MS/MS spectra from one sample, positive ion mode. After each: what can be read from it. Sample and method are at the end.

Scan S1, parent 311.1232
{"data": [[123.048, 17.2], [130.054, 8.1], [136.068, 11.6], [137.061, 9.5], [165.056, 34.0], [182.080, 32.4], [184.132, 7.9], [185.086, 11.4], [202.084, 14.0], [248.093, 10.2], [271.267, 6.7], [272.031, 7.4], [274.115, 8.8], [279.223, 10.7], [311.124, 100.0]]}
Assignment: Fragments: 202.084 C12H12NO2+, 182.080 C9H12NO3+. [M+H]+ of C14H18N2O6; best candidate, uncertain: Glutamyltyrosine, NC(CCC(=O)NC(Cc1ccc(O)cc1)C(=O)O)C(=O)O. RT 52 s.

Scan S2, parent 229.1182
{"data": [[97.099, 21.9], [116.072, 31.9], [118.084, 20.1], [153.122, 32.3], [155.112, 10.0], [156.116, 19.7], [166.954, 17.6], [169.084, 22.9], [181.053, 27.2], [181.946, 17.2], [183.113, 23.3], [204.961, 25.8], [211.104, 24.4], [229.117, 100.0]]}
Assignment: Ion formula C10H17N2O4+; adduct and structure open. A better scan would help confirm this. RT 52 s.

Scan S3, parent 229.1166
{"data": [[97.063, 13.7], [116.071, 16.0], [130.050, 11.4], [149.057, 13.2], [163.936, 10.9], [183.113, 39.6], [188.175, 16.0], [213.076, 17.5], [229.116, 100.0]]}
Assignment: Tentatively Pyroglutamylvaline, CC(C)C(NC(=O)C1CCC(=O)N1)C(=O)O or a related isomer (C10H16N2O4, [M+H]+). A better scan would help confirm this. RT 54 s.
Structure candidates for C10H16N2O4 [M+H]+, most likely first: 0.19 Pyroglutamylvaline, CC(C)C(NC(=O)C1CCC(=O)N1)C(=O)O | 0.04 Hydroxyprolyl-Proline, O=C(O)C1CCCN1C(=O)C1CC(O)CN1 | 0.77 not listed

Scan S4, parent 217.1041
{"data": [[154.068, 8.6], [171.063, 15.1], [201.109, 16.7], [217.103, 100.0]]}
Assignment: Tentative composition C8H18NaO5+. RT 56 s.

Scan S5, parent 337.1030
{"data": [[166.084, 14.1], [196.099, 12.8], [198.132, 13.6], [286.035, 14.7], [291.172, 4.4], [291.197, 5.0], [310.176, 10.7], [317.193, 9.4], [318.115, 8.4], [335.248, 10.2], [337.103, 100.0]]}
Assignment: Tentative composition C18H18NaO5+. Another ion of the same compound would help confirm this. RT 65 s.

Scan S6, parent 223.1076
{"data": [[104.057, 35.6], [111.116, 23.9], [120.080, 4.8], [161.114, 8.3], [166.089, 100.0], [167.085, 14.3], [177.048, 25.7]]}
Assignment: Main product ions: 120.080 C8H10N+, 111.116 C8H15+. Ion C11H15N2O3+, likely [M+H]+ of C11H14N2O3; structure open. RT 69 s.

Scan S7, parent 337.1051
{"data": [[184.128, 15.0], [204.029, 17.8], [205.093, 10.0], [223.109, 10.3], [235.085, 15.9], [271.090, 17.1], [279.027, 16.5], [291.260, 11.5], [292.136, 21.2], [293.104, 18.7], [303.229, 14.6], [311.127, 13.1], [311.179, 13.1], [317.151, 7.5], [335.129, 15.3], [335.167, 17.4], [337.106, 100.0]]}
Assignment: Tentative composition C18H18NaO5+. Another ion of the same compound would help confirm this. Much of the strong signal is not assigned to this ion. RT 71 s.

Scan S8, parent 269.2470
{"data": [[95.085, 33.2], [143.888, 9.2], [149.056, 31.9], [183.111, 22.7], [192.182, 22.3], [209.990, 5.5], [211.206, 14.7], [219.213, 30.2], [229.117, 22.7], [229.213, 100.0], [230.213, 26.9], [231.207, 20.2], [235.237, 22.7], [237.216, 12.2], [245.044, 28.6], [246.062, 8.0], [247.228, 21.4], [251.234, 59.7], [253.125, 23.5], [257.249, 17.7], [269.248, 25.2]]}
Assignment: Fragment formulas: 251.234 C17H31O+, 211.206 C14H27O+, 95.085 C7H11+. Ion C17H33O2+, likely [M+H]+ of C17H32O2; structure open. Much of the strong signal is not assigned to this ion. RT 75 s.

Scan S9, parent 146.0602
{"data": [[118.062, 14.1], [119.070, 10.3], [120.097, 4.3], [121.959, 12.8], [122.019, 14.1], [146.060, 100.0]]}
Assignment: Tentative composition C9H8NO+. RT 76 s.

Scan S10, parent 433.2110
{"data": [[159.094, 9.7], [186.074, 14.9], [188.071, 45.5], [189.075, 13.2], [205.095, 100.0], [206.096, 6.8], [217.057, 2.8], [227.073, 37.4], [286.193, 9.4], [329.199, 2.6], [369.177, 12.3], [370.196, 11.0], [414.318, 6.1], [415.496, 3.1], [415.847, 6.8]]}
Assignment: Tentative composition C21H29N4O6+. A better scan would help confirm this. RT 77 s.

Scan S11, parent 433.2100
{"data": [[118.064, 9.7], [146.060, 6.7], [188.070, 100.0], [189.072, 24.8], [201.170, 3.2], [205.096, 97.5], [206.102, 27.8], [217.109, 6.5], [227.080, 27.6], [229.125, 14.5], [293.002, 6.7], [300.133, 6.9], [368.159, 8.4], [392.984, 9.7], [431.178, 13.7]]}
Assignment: Tentative composition C21H29N4O6+. A better scan would help confirm this. RT 78 s.

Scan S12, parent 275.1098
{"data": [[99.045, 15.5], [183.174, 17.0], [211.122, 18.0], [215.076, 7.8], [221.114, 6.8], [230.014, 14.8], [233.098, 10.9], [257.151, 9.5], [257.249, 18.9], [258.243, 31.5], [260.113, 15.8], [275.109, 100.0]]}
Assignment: Neutral losses: C2H2O to 233.098. Low-mass fragments fit 99.045 C5H7O2+. RT 79 s.

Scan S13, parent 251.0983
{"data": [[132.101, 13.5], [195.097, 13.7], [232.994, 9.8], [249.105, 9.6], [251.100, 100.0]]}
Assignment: Tentative composition C10H16N2NaO4+. Another ion of the same compound would help confirm this. RT 80 s.

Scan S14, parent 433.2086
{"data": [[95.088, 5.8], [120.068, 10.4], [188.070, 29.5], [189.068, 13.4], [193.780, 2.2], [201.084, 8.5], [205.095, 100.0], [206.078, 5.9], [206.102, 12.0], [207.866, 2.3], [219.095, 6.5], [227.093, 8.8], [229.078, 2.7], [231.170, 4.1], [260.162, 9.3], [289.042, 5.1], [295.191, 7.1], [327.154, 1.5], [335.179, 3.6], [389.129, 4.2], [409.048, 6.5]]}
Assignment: Ion C21H29N4O6+, likely [M+H]+ of C21H28N4O6; structure open. A better scan would help confirm this. RT 81 s.

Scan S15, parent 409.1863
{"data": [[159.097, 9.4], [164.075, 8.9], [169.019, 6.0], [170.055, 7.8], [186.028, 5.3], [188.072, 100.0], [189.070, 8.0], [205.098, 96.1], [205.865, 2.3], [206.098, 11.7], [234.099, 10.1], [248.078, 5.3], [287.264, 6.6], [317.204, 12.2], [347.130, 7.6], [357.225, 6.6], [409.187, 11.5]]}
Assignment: Tentative composition C22H25N4O4+. A better scan would help confirm this. RT 83 s.

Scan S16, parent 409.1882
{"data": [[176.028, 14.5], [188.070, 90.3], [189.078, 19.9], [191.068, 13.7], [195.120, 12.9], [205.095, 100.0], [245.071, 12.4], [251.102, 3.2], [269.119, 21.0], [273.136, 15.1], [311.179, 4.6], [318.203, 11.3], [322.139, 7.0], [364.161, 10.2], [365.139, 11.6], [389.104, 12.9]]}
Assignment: Tentative composition C22H25N4O4+. A better scan would help confirm this. RT 85 s.

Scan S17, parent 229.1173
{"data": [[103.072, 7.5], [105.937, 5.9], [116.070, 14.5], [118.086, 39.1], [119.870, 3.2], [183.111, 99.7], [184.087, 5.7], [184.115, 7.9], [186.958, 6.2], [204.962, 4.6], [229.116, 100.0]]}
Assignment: Ion C10H17N2O4+, likely [M+H]+ of C10H16N2O4; structure open. A better scan would help confirm this. RT 86 s.
Structure candidates for C10H16N2O4 [M+H]+, most likely first: 0.11 Pyroglutamylvaline, CC(C)C(NC(=O)C1CCC(=O)N1)C(=O)O | 0.89 not listed

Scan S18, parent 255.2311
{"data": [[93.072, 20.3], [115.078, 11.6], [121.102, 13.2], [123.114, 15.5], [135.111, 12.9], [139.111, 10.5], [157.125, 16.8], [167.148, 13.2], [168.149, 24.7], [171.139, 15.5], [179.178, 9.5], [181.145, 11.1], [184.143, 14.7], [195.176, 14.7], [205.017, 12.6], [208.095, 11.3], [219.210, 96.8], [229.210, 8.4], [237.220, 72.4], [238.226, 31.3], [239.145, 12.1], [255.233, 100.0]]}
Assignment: Neutral losses: H2O to 237.220, 2 H2O to 219.210. RT 86 s.

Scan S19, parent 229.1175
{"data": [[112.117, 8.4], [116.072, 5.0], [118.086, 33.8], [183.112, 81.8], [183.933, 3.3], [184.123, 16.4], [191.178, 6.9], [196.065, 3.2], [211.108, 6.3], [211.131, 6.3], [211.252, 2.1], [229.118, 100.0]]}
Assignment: Ion C10H17N2O4+, likely [M+H]+ of C10H16N2O4; structure open. Class: Carboxylic acids and derivatives. A better scan would help confirm this. RT 88 s.
Structure candidates for C10H16N2O4 [M+H]+, most likely first: 0.28 Pyroglutamylvaline, CC(C)C(NC(=O)C1CCC(=O)N1)C(=O)O | 0.10 3-(3,6-dioxo-5-propan-2-ylpiperazin-2-yl)propanoic acid, CC(C)C1NC(=O)C(CCC(=O)O)NC1=O | 0.62 not listed

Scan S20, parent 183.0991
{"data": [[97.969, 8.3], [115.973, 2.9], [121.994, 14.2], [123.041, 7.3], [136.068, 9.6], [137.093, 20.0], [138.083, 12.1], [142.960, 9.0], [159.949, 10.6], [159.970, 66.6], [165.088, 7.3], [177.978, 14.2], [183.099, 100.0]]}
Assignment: Tentative composition C6H11N6O+. A better scan would help confirm this. RT 89 s.

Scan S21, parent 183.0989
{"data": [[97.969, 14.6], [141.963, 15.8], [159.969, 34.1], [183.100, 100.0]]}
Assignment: Likely inorganic or metal-containing ion. RT 92 s.

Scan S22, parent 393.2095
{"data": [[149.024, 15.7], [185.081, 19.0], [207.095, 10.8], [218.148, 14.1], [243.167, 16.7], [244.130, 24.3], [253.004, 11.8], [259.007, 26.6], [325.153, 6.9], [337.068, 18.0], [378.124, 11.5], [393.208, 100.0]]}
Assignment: Tentative composition C16H34NaO9+. Another ion of the same compound would help confirm this. RT 99 s.

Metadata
Organism or sample type: Homo sapiens
Instrument: maXis
Preparation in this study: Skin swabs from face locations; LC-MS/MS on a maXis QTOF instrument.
This injection: treatment: Colgate facial cleanser; material: facial skin swab; time: day 14, 4 hours after use
Project: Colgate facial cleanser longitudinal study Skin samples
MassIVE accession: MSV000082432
